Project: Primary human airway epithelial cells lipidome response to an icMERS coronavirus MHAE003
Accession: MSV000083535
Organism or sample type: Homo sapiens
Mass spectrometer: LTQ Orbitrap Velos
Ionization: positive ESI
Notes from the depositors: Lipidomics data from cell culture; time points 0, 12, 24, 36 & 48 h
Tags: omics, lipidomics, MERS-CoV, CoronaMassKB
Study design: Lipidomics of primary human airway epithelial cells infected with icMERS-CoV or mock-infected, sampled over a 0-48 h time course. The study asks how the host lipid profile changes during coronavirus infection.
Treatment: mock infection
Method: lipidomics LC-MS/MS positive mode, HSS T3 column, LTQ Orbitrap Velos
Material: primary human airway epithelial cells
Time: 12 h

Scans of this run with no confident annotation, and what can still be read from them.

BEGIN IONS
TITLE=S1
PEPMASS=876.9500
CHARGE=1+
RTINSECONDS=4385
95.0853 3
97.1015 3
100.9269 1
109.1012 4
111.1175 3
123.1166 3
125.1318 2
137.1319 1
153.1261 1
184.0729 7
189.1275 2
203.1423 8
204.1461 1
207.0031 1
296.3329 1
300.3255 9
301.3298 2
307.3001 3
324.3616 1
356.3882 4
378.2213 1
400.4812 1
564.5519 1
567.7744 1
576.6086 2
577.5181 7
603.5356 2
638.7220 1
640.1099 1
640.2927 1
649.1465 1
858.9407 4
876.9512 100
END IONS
Mass differences fit H2O to 858.9407. By mass alone: 137.1319 C10H17+, 125.1318 C9H17+, 123.1166 C9H15+, 111.1175 C8H15+, 109.1012 C8H13+, 97.1015 C7H13+, 95.0853 C7H11+.

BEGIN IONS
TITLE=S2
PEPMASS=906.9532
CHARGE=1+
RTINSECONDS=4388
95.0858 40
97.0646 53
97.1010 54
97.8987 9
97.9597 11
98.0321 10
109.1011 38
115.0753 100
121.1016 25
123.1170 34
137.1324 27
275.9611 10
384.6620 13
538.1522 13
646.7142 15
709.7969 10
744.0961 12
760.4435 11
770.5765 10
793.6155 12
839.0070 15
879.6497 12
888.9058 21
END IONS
By mass alone: 137.1324 C10H17+, 123.1170 C9H15+, 121.1016 C9H13+, 109.1011 C8H13+, 97.1010 C7H13+, 95.0858 C7H11+.

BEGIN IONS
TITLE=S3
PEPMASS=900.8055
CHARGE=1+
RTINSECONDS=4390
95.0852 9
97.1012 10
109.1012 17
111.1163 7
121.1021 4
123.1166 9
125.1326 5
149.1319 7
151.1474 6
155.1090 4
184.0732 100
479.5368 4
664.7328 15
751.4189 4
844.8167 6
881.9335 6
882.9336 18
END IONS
By mass alone: 149.1319 C11H17+, 125.1326 C9H17+, 123.1166 C9H15+, 111.1163 C8H15+, 109.1012 C8H13+, 97.1012 C7H13+, 95.0852 C7H11+.

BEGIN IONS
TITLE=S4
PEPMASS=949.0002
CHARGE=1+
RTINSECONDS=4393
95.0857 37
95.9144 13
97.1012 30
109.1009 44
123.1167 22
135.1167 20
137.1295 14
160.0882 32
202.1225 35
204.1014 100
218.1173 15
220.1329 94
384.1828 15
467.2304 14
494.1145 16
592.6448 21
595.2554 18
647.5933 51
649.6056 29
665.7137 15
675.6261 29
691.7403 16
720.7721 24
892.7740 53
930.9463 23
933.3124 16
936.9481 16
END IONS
By mass alone: 135.1167 C10H15+, 123.1167 C9H15+, 109.1009 C8H13+, 97.1012 C7H13+, 95.0857 C7H11+.

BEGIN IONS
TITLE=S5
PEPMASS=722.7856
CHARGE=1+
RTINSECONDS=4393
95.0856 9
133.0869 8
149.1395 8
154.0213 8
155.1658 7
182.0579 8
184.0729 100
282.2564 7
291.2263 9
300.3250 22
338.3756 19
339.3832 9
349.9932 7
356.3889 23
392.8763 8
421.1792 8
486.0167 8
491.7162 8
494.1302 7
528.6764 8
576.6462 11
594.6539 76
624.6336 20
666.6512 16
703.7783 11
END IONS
By mass alone: 149.1395 C5H17N4O+, 95.0856 C7H11+.

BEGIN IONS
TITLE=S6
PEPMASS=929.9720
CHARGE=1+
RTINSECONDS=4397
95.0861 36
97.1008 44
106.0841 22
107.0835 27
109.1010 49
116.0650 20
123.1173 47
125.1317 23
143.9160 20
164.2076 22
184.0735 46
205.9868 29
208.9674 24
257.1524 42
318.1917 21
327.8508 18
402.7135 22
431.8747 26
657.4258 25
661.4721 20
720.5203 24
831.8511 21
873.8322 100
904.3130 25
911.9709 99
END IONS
By mass alone: 125.1317 C9H17+, 123.1173 C9H15+, 109.1010 C8H13+, 97.1008 C7H13+, 95.0861 C7H11+.

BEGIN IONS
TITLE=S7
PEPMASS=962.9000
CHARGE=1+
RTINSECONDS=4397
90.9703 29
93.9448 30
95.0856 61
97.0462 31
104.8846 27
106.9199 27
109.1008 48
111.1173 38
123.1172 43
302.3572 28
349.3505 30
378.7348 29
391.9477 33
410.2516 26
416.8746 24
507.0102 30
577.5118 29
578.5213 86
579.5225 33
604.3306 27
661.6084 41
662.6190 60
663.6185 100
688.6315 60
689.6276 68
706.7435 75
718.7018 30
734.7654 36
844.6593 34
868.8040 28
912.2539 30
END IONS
Best ion formula, uncertain: C61H118NO6+. The selected precursor is its M+2 isotope peak. Confidence 0.81.

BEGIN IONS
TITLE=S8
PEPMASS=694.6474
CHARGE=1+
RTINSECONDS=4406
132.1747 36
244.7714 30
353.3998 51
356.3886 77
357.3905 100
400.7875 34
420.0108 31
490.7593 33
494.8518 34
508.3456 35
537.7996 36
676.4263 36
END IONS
Best ion formula, uncertain: C47H84NO2+. This ion alone may not settle the call.

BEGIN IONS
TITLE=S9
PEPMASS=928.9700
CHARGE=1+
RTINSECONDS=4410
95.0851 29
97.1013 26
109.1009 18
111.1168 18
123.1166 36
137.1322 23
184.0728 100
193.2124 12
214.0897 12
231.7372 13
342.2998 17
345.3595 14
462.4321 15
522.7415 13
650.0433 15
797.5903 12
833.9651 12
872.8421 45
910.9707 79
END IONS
By mass alone: 137.1322 C10H17+, 123.1166 C9H15+, 111.1168 C8H15+, 109.1009 C8H13+, 97.1013 C7H13+, 95.0851 C7H11+.

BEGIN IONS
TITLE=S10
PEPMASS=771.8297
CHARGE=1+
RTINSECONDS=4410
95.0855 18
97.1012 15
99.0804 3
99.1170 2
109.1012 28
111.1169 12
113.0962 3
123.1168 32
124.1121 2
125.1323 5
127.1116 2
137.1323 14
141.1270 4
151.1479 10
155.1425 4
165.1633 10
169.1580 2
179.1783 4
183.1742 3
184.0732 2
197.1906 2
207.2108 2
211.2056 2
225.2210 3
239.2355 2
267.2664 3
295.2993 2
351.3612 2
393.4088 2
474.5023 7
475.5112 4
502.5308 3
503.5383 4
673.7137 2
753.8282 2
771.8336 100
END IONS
By mass alone: 165.1633 C12H21+, 151.1479 C11H19+, 137.1323 C10H17+, 125.1323 C9H17+, 124.1121 C8H14N+, 123.1168 C9H15+, 111.1169 C8H15+, 109.1012 C8H13+, 99.1170 C7H15+, 97.1012 C7H13+, 95.0855 C7H11+.

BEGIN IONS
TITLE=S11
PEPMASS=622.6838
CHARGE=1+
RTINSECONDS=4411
254.2843 7 C17H36N+
267.2682 4 C18H35O+
282.3155 40 C19H40N+
283.3231 4
284.3311 27 C19H42N+
298.3107 3 C19H40NO+
300.3260 56 C19H42NO+
323.3307 3 C22H43O+
354.3737 3 C23H48NO+
604.6776 2 C42H86N+
622.6902 100 C42H88NO+ precursor
END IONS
Best ion formula, uncertain: C42H88NO+. Confidence 0.57.

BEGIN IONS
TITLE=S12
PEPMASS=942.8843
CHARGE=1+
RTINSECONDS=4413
93.0698 17 C7H9+
95.0855 64 C7H11+
96.0889 11
97.1012 49 C7H13+
107.0856 20 C8H11+
109.1010 100 C8H13+
110.1038 10
111.1165 42 C8H15+
111.9272 8
121.1014 19 C9H13+
123.1167 81 C9H15+
125.0957 11 C8H13O+
135.1159 12 C10H15+
137.1328 26 C10H17+
140.1430 31
151.1476 28 C11H19+
258.7573 10
309.6949 8
340.3525 10
516.9905 9
601.4553 14
827.8198 9 C56H107O3+
844.4990 11
855.6528 10
885.8530 52 C58H111NO4+•
886.8547 49 C58H112NO4+
896.9674 11
923.9880 26
924.9817 48
942.8721 35
END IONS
Best ion formula, uncertain: C61H116NO5+. A better scan would help confirm this. Confidence 0.70.

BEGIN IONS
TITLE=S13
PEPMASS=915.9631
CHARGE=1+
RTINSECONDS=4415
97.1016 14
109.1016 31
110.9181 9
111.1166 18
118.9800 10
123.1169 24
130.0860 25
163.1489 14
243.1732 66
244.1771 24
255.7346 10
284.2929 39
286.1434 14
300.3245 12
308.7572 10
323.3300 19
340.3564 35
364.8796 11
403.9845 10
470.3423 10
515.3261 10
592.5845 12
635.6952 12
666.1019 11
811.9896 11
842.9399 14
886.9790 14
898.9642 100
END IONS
By mass alone: 163.1489 C12H19+, 123.1169 C9H15+, 111.1166 C8H15+, 109.1016 C8H13+, 97.1016 C7H13+.

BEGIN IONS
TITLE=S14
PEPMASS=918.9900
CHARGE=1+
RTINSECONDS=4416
97.0622 1
97.1010 1 C7H13+
109.1011 1 C8H13+
123.1165 1 C9H15+
130.0859 1
130.1328 1
133.1183 1
167.9642 1
172.8382 1
175.1117 1
203.1427 4
204.1463 1
222.9375 1
300.3267 1 C19H42NO+
323.3308 1 C22H43O+
352.3940 1 C24H50N+
408.9451 1
445.2241 1
594.6552 6 C40H84NO+
597.4092 1
606.6505 2 C41H84NO+
634.7253 1 C44H92N+
650.7174 6 C44H92NO+
899.9756 1
900.9864 6 C62H126NO+
901.8391 1
903.7843 2
918.9962 100 C62H128NO2+ precursor
END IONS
Best ion formula, uncertain: C62H128NO2+. Confidence 0.54.

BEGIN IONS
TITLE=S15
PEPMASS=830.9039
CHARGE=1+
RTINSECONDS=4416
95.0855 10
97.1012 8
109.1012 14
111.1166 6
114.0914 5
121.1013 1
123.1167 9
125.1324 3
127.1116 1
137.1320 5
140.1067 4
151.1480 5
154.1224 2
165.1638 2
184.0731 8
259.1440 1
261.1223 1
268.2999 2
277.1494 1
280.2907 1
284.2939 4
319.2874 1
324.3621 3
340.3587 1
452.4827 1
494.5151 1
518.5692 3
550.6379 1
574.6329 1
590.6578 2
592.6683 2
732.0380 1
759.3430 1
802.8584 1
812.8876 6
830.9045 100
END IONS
By mass alone: 165.1638 C12H21+, 151.1480 C11H19+, 137.1320 C10H17+, 125.1324 C9H17+, 123.1167 C9H15+, 121.1013 C9H13+, 111.1166 C8H15+, 109.1012 C8H13+, 97.1012 C7H13+, 95.0855 C7H11+.

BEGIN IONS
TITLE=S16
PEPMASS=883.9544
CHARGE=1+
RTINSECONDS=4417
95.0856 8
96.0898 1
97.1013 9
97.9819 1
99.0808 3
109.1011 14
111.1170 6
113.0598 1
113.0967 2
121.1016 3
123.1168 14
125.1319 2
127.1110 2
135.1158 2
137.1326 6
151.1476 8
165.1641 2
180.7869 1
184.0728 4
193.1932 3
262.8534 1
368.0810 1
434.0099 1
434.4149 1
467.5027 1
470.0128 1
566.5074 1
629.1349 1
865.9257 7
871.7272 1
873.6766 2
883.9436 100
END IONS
By mass alone: 165.1641 C12H21+, 151.1476 C11H19+, 137.1326 C10H17+, 125.1319 C9H17+, 123.1168 C9H15+, 121.1016 C9H13+, 113.0967 C7H13O+, 111.1170 C8H15+, 109.1011 C8H13+, 99.0808 C6H11O+, 97.1013 C7H13+, 95.0856 C7H11+.
